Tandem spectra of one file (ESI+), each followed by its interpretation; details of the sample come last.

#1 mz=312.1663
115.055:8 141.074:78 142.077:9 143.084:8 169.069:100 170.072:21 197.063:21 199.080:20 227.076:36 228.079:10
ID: Low-mass fragments fit 115.055 C9H7+. No confident formula. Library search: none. RT 8.5 min.

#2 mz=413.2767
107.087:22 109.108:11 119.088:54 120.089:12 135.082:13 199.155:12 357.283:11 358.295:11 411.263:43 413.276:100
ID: No confident formula. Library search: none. RT 8.5 min.

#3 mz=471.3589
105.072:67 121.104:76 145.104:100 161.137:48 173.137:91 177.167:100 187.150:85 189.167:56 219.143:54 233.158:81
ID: Tentative composition C29H47N2O3+. This scan alone may not settle the call. Some main peaks are unassigned, so the spectrum may be mixed. RT 8.7 min.

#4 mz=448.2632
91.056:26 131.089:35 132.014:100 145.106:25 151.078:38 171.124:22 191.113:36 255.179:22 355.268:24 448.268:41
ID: No confident formula. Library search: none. RT 8.5 min.

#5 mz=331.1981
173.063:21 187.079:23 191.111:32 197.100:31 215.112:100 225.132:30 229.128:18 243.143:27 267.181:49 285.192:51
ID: Mass differences fit CH2O2 to 285.192, CH2O2 + H2O to 267.181. Ranked ion formulas (unconfirmed): C14H27N4O5+, score 0.10. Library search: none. RT 8.6 min.

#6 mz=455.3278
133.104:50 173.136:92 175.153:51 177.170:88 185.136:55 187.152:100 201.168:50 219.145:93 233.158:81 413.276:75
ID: Tentative composition C25H47N2O3S+. RT 8.3 min.
Peak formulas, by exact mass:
- 233.158: C12H25O2S+
- 201.168: C12H25S+
- 187.152: C11H23S+
- 185.136: C11H21S+
- 173.136: C10H21S+
- 133.104: C7H17S+

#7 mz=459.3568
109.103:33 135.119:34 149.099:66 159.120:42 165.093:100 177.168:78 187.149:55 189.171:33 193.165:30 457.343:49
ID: No confident formula. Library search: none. RT 8.6 min.

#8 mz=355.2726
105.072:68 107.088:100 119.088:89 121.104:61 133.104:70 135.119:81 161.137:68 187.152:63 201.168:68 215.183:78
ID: No confident formula. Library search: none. RT 8.5 min.

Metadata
The study covers: Homo sapiens, Rattus norvegicus
MS platform: maXis
Preparation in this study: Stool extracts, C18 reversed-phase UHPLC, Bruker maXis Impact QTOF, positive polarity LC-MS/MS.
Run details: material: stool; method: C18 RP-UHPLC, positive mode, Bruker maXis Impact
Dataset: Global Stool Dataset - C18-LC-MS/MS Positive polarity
